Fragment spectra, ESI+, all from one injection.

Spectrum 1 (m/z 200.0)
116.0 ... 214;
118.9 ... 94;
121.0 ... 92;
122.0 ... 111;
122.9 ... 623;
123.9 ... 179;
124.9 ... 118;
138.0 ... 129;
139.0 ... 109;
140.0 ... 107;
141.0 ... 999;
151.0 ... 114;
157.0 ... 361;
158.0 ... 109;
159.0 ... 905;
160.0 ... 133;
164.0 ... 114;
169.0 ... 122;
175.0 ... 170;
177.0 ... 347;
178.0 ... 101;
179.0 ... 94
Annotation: Best ion formula, uncertain: C4H11NO2PS2+. A better scan would help confirm this. It comes off at 3.3 min.

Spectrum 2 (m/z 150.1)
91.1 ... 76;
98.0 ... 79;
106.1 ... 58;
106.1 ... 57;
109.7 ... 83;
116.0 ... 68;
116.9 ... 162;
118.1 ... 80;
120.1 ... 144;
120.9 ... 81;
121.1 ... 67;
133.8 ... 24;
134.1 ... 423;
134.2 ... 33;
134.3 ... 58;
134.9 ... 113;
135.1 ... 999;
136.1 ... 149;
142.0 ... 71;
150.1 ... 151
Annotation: Best ion formula, uncertain: C10H16N+. A better scan would help confirm this. It comes off at 3.3 min.

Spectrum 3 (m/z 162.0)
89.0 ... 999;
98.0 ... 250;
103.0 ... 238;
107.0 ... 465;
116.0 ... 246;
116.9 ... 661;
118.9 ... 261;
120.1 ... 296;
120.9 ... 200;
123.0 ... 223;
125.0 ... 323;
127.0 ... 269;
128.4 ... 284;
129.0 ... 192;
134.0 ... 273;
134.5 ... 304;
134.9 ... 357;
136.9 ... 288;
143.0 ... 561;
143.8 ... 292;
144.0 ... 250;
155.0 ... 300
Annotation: Likely inorganic or metal-containing ion. A better scan would help confirm this. It comes off at 3.3 min.

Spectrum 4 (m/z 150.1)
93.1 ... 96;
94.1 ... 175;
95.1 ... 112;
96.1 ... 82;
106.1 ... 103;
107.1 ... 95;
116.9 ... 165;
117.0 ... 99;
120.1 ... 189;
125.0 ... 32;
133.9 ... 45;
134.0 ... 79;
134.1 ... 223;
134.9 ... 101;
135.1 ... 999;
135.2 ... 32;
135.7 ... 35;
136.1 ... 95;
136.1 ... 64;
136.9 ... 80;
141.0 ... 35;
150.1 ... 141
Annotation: Best ion formula, uncertain: C10H16N+. A better scan would help confirm this. It comes off at 3.4 min.

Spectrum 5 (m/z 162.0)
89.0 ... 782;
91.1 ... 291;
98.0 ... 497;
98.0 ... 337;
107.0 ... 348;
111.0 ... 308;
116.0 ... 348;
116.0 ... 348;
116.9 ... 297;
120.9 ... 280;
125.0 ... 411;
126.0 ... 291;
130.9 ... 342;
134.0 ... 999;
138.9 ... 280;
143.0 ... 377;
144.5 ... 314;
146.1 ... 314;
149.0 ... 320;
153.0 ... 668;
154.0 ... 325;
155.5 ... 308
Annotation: Likely inorganic or metal-containing ion. A better scan would help confirm this. It comes off at 3.4 min.

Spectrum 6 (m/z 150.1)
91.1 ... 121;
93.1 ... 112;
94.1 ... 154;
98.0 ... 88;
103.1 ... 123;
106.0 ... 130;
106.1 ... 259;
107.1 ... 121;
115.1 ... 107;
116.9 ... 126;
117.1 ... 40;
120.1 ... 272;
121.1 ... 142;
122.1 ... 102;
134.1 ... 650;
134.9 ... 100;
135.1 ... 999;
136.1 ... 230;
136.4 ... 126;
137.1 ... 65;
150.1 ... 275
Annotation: Best ion formula, uncertain: C10H16N+. A better scan would help confirm this. It comes off at 3.8 min.

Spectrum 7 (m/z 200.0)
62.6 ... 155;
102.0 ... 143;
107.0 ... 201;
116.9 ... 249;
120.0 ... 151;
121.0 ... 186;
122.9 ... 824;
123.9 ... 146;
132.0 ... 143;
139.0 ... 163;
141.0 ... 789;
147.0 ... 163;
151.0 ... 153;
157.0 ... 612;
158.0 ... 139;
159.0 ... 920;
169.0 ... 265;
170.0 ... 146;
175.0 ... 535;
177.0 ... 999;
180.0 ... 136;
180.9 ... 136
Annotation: Likely inorganic or metal-containing ion. A better scan would help confirm this. It comes off at 3.9 min.

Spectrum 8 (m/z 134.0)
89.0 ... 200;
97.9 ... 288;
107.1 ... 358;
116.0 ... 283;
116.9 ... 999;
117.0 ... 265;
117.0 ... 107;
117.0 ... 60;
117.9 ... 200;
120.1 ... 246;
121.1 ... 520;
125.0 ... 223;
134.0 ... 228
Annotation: Likely inorganic or metal-containing ion. A better scan would help confirm this. It comes off at 4.3 min.

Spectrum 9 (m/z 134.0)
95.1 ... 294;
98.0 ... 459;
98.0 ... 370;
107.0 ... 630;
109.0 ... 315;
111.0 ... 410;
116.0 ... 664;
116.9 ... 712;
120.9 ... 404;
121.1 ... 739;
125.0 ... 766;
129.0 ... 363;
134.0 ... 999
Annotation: Likely inorganic or metal-containing ion. A better scan would help confirm this. It comes off at 4.4 min.

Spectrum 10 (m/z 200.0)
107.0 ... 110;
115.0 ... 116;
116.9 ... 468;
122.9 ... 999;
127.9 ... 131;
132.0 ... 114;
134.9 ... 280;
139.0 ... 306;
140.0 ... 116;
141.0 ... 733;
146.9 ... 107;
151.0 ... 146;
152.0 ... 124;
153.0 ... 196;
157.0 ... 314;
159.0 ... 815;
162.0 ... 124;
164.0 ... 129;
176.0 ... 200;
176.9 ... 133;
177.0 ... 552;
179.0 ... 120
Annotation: Likely inorganic or metal-containing ion. A better scan would help confirm this. It comes off at 4.4 min.

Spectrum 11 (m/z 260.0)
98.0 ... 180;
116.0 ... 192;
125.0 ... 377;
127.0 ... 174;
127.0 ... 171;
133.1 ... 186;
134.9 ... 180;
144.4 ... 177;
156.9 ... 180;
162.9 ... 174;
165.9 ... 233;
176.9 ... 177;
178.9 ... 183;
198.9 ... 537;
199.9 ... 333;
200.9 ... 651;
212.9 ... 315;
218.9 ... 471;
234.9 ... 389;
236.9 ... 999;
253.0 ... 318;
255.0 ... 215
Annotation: Best ion formula, uncertain: C7H9Cl3NO3+. A better scan would help confirm this. It comes off at 4.4 min.

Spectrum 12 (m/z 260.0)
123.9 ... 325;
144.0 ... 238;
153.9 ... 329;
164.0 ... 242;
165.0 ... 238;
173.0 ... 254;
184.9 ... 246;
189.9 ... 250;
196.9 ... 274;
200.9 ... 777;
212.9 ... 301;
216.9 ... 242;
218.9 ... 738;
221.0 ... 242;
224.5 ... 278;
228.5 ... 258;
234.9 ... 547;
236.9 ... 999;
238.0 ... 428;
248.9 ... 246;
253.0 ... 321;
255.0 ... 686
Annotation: Best ion formula, uncertain: C7H9Cl3NO3+. A better scan would help confirm this. It comes off at 4.4 min.

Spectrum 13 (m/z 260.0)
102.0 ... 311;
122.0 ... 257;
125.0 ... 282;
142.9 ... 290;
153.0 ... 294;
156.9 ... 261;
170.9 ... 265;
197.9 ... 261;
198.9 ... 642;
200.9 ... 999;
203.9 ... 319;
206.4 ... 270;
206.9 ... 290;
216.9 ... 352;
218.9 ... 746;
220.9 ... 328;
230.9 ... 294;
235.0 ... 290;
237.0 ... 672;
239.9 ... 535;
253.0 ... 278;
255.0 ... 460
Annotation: Best ion formula, uncertain: C7H9Cl3NO3+. A better scan would help confirm this. It comes off at 4.7 min.

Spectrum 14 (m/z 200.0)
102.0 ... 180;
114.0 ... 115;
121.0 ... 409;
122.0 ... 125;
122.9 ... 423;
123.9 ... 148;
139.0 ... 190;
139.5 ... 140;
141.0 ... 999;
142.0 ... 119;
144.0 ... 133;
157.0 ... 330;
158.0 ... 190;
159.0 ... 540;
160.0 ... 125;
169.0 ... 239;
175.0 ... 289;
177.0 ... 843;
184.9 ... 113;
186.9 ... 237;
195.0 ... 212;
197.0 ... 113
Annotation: Likely inorganic or metal-containing ion. A better scan would help confirm this. It comes off at 4.9 min.

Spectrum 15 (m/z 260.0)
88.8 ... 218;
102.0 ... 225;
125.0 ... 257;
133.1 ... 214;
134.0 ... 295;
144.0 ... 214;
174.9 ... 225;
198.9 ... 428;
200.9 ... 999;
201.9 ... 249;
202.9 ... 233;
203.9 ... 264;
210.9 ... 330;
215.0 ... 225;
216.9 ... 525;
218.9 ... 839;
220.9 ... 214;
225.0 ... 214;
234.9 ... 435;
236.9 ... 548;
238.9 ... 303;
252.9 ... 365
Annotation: Best ion formula, uncertain: C5H7ClNO7S+. A better scan would help confirm this. It comes off at 5.0 min.

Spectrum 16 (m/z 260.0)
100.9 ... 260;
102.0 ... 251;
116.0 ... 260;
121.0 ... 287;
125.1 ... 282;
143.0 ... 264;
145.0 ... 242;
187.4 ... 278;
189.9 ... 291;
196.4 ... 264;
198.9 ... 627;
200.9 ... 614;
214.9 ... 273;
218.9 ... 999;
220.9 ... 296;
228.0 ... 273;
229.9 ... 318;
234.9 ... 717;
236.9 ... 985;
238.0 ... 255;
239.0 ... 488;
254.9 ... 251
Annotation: Best ion formula, uncertain: C5H7ClNO7S+. A better scan would help confirm this. It comes off at 5.3 min.

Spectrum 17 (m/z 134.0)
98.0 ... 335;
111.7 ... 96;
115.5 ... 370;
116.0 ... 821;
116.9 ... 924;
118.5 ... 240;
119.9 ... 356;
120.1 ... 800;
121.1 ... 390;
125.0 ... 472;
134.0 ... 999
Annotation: Likely inorganic or metal-containing ion. A better scan would help confirm this. It comes off at 5.4 min.

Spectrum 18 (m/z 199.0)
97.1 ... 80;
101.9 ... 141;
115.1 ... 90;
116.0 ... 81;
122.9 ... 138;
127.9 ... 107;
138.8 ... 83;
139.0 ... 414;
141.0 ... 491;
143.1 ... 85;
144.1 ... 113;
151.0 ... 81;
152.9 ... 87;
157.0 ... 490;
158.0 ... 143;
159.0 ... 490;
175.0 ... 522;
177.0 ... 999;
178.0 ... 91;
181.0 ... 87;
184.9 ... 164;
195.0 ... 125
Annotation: Likely inorganic or metal-containing ion. A better scan would help confirm this. It comes off at 5.5 min.

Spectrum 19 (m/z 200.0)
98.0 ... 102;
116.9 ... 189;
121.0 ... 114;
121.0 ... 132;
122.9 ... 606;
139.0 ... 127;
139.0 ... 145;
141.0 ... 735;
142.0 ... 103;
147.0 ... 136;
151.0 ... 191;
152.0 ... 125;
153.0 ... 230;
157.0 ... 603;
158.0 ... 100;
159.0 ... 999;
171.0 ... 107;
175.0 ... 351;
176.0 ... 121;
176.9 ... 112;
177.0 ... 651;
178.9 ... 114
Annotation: Likely inorganic or metal-containing ion. A better scan would help confirm this. It comes off at 5.6 min.

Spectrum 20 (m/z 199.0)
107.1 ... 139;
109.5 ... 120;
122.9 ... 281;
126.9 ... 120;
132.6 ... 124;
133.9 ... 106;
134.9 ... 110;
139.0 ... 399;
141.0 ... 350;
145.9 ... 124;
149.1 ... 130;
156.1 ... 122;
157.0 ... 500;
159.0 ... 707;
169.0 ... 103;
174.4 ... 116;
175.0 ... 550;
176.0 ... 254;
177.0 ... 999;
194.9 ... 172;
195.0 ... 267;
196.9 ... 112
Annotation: Likely inorganic or metal-containing ion. A better scan would help confirm this. It comes off at 5.7 min.

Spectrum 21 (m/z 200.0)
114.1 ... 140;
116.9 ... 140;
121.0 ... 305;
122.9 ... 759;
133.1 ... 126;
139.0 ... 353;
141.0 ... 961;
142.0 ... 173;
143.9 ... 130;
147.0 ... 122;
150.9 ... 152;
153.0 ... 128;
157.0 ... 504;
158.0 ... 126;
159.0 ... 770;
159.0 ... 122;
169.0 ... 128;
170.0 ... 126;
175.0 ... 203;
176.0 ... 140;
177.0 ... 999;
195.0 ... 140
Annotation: Likely inorganic or metal-containing ion. A better scan would help confirm this. It comes off at 5.7 min.

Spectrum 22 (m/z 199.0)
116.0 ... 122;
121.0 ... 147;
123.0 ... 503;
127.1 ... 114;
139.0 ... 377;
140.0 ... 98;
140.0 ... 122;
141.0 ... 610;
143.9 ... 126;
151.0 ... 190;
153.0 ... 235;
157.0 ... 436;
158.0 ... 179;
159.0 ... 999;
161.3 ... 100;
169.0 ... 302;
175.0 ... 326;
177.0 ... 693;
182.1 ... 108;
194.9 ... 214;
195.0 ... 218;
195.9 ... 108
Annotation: Likely inorganic or metal-containing ion. A better scan would help confirm this. It comes off at 5.8 min.

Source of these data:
Instrument: maXis
Study design: Mucus samples from cystic fibrosis patients (paired lung and sinus), non-CF sinusitis patients and healthy controls were profiled by LC-MS/MS. The design allows comparing sample site (lung vs sinus) within patients.
Run type: blank
Project: CF sinusitis samples
Keywords: cystic fibrosis, sinusitis, sputum
